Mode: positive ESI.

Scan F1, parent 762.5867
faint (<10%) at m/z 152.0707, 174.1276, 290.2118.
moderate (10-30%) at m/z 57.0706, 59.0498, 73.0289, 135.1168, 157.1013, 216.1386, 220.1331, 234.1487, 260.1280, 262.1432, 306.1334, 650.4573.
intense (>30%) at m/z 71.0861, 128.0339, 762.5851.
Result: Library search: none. No confident formula. Low-mass fragments fit 157.1013 C12H13+, 135.1168 C10H15+, 128.0339 C5H6NO3+, 73.0289 C3H5O2+, 71.0861 C5H11+, 59.0498 C3H7O+, 57.0706 C4H9+. tR 11.4 min.

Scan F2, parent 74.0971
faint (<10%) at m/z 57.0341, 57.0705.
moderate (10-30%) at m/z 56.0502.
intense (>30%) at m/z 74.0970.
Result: Best ion formula, uncertain: C4H12N+. tR 11.4 min.

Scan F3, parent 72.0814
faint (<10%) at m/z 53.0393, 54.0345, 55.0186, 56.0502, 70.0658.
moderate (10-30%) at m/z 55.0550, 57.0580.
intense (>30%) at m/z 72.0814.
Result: Likely formula C4H9N ([M+H]+, ion C4H10N+). Confidence 0.89. tR 11.4 min.
Candidates, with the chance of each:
- Pyrrolidine, C1CCNC1 as [M+H]+, p=24%
- 1-amino-2-methylpropan-2-ol, CC(C)(O)CN as [M+H-H2O]+, p=5%
- not listed, p=71%
Assigned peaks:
- 55.0550 C4H7+ loss of NH3
- 56.0502 C3H6N+ loss of CH4
- 72.0814 C4H10N+ precursor

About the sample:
Mass spectrometer: Q Exactive Plus
Preparation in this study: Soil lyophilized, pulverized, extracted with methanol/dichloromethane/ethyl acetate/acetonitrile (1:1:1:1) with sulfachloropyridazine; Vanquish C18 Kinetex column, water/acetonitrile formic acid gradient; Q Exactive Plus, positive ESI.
Run details: material: backyard soil; extract: methanol/dichloromethane/ethyl acetate/acetonitrile 1:1:1:1; method: C18 reverse phase, positive mode, Q Exactive Plus; setting: city: Norman; state: OK
Study: Universtiy of Oklahoma USA soils 2019
Tags: soil, citizen science
